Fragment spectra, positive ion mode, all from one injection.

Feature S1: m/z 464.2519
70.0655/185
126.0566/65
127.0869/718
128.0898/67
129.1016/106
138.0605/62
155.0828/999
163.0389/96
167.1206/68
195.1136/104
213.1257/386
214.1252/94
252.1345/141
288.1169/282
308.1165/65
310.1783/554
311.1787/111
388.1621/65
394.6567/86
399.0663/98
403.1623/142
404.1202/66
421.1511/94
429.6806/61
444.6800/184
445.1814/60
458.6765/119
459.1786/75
Composition C22H34N5O6+; not identified further. Class: Polypeptides. Estimated probability 0.92. RT = 1.6 min

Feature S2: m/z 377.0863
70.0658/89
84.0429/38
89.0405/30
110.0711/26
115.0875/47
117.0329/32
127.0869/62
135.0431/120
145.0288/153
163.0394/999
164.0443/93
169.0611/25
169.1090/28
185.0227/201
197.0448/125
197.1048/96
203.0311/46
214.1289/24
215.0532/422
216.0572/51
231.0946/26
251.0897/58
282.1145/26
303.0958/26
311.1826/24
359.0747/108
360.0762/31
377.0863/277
Precursor loses H2O to 359.0747. Fragments: 359.0747 C16H16NaO8+, 203.0311 C9H8NaO4+, 197.0448 C9H9O5+, 163.0394 C9H7O3+, 145.0288 C9H5O2+, 135.0431 C8H7O2+. [M+Na]+ of C16H18O9; a weak lead is Chlorogenic Acid, O=C(C=Cc1ccc(O)c(O)c1)OC1CC(O)(C(=O)O)CC(O)C1O or something close to it. Estimated probability 0.58. RT = 1.7 min

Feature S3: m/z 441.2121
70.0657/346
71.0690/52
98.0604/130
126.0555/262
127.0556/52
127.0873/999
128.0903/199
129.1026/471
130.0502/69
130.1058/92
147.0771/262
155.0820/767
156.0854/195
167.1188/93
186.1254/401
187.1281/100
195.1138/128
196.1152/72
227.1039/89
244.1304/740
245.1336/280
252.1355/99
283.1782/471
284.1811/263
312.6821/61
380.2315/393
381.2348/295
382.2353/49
Low-mass fragments fit 130.0502 C5H8NO3+, 129.1026 C6H13N2O+, 126.0555 C6H8NO2+, 98.0604 C5H8NO+, 70.0657 C4H8N+. Possible markers: 70.0657 (proline immonium). RT = 2.2 min

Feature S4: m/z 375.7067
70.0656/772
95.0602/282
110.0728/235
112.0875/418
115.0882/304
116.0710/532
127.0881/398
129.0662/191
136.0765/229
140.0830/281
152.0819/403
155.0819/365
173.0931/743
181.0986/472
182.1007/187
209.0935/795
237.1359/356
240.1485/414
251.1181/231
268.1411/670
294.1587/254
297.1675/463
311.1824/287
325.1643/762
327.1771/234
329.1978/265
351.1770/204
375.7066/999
Low-mass fragments fit 116.0710 C5H10NO2+, 95.0602 C5H7N2+, 70.0656 C4H8N+. Possible markers: 70.0656 (proline immonium). RT = 2.2 min

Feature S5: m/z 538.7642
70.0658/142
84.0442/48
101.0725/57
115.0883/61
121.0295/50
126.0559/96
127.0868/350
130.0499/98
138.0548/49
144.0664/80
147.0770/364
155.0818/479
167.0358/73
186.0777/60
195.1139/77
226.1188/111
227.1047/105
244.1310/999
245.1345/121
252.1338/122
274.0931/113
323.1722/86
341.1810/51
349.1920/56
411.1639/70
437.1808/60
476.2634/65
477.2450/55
Low-mass fragments fit 130.0499 C5H8NO3+, 127.0868 C6H11N2O+, 70.0658 C4H8N+. RT = 2.3 min

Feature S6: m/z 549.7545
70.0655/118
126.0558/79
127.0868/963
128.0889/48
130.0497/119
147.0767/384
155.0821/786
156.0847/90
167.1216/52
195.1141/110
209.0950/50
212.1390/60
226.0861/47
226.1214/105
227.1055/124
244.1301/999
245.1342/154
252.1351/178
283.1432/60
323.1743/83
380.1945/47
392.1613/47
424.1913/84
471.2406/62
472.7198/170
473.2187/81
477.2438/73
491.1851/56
Low-mass fragments fit 130.0497 C5H8NO3+, 127.0868 C6H11N2O+, 70.0655 C4H8N+. RT = 2.3 min

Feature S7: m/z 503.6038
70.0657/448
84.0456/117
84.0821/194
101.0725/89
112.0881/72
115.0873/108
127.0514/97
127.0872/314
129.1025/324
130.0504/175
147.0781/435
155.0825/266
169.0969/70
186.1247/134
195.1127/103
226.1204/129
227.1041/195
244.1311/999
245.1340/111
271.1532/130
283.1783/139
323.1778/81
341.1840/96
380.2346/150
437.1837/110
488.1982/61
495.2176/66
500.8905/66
Low-mass fragments fit 130.0504 C5H8NO3+, 129.1025 C6H13N2O+, 127.0872 C6H11N2O+, 70.0657 C4H8N+. Possible markers: 70.0657 (proline immonium). RT = 2.4 min

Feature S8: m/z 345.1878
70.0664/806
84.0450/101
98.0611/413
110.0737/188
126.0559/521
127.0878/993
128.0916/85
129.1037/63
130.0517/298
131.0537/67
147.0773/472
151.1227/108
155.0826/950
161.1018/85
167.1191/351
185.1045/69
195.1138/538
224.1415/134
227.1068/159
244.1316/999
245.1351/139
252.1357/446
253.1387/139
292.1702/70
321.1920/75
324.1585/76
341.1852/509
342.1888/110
Low-mass fragments fit 151.1227 C9H15N2+, 84.0450 C4H6NO+. RT = 2.5 min

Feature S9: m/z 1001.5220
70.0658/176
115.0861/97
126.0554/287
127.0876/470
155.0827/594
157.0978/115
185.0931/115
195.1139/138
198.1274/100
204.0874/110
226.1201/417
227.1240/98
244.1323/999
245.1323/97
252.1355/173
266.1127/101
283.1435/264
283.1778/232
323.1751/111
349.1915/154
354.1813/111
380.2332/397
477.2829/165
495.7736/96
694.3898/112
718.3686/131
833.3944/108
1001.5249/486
Low-mass fragments fit 126.0554 C6H8NO2+, 115.0861 C5H11N2O+, 70.0658 C4H8N+. Possible markers: 70.0658 (proline immonium). RT = 2.9 min

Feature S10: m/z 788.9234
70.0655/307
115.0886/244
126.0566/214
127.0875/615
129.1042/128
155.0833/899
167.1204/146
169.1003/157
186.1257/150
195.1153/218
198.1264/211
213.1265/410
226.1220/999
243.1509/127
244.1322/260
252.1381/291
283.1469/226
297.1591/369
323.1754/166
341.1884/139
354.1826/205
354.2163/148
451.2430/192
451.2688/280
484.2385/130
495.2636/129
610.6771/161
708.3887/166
Low-mass fragments fit 169.1003 C13H13+, 70.0655 C4H8N+. Possible markers: 70.0655 (proline immonium). RT = 3.0 min

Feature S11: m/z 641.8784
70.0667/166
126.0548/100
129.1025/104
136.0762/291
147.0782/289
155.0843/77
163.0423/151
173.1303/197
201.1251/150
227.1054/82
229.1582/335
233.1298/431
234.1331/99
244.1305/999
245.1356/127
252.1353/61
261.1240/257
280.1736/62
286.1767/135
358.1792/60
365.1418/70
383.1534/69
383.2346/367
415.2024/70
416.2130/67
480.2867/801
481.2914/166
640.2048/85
Low-mass fragments fit 155.0843 C12H11+, 136.0762 C8H10NO+, 129.1025 C6H13N2O+. Possible markers: 136.0762 (tyrosine immonium). RT = 3.4 min

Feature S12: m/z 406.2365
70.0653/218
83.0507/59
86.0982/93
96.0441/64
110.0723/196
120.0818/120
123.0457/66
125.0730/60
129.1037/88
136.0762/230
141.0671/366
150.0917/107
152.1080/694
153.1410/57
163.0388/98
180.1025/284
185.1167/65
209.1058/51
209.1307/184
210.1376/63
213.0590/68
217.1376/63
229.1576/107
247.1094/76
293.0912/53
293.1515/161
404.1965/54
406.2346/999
Low-mass fragments fit 150.0917 C9H12NO+, 136.0762 C8H10NO+, 70.0653 C4H8N+. Possible markers: 136.0762 (tyrosine immonium), 70.0653 (proline immonium). RT = 3.5 min

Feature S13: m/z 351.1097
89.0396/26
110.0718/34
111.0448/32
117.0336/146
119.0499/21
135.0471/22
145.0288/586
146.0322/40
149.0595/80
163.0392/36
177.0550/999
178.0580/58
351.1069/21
Composition C17H19O8+; not identified further. Class: Cinnamic acids and derivatives. Estimated probability 1.00. RT = 3.6 min.
Ranked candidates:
3-O-Feruloylquinic acid, COc1cc(C=CC(=O)OC2CC(O)(C(=O)O)CC(O)C2O)ccc1O as [M+H-H2O]+ 30%
3-Feruloyl-1,5-quinolactone, COc1cc(C=CC(=O)OC2CC3(O)CC(OC3=O)C2O)ccc1O as [M+H]+ 10%
4-Feruloyl-1,5-quinolactone, COc1cc(C=CC(=O)OC2C(O)CC3(O)CC2OC3=O)ccc1O as [M+H]+ 8%
4-Feruloylquinic acid, COc1cc(C=CC(=O)OC2C(O)CC(O)(C(=O)O)CC2O)ccc1O as [M+H-H2O]+ 7%
COc1cc(C=CC(=O)OC2CC(C(=O)O)=CC(O)C2O)ccc1O as [M+H]+ 4%
none of these 41%

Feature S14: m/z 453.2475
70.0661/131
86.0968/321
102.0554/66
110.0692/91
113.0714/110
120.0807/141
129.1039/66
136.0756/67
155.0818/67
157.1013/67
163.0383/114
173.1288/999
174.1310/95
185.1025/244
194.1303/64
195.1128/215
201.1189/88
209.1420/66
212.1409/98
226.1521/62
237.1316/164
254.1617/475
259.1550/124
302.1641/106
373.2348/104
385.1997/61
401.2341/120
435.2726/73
Low-mass fragments fit 157.1013 C12H13+, 136.0756 C8H10NO+, 120.0807 C8H10N+, 113.0714 C5H9N2O+, 86.0968 C5H12N+. Possible markers: 86.0968 (leucine or isoleucine immonium). RT = 3.7 min

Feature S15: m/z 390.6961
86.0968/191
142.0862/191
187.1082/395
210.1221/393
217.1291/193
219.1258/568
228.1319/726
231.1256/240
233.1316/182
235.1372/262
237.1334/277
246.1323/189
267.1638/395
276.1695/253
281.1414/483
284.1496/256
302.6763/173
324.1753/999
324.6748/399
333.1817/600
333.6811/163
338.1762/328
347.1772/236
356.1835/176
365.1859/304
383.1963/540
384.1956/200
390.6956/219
Low-mass fragments fit 142.0862 C7H12NO2+, 86.0968 C5H12N+. Possible markers: 86.0968 (leucine or isoleucine immonium). RT = 3.7 min

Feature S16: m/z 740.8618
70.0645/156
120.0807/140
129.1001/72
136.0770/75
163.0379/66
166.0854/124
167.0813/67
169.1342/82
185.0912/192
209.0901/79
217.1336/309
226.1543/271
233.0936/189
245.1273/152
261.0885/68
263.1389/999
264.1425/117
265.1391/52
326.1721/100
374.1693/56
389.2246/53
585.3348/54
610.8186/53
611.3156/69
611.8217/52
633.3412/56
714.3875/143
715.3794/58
Low-mass fragments fit 120.0807 C8H10N+, 70.0645 C4H8N+. Possible markers: 70.0645 (proline immonium). RT = 4.1 min

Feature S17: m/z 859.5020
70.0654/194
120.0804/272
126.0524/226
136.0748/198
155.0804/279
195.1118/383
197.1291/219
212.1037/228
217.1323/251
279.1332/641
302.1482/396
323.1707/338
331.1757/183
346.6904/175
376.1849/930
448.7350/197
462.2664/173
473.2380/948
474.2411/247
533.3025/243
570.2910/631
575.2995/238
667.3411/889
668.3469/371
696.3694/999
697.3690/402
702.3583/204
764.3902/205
Low-mass fragments fit 120.0804 C8H10N+, 70.0654 C4H8N+. Possible markers: 120.0804 (phenylalanine immonium), 70.0654 (proline immonium). RT = 4.5 min

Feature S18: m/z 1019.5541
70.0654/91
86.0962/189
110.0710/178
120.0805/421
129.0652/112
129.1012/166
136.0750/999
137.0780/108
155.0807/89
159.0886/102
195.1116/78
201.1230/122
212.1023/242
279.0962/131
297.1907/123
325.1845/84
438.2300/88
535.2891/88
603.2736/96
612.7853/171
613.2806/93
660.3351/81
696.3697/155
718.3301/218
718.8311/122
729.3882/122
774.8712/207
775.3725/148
Low-mass fragments fit 129.0652 C5H9N2O2+, 120.0805 C8H10N+, 86.0962 C5H12N+, 70.0654 C4H8N+. Possible markers: 120.0805 (phenylalanine immonium), 86.0962 (leucine or isoleucine immonium). RT = 4.6 min

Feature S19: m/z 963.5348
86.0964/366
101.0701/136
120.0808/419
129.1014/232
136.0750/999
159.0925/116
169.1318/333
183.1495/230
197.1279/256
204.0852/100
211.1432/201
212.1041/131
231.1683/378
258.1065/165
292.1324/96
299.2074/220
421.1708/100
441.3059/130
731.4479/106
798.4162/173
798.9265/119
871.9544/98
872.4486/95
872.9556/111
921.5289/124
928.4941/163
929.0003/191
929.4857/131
Precursor loses H2O + NH3 to 928.4941. Low-mass fragments fit 120.0808 C8H10N+, 101.0701 C4H9N2O+, 86.0964 C5H12N+. Possible markers: 120.0808 (phenylalanine immonium), 86.0964 (leucine or isoleucine immonium). RT = 4.8 min

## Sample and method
Species: Homo sapiens
Mass spectrometer: maXis
This injection: material: saliva; time: time point 3; extract: methanol
Study: SEED - Saliva Metabolomics
Tags: SEED, Saliva
MassIVE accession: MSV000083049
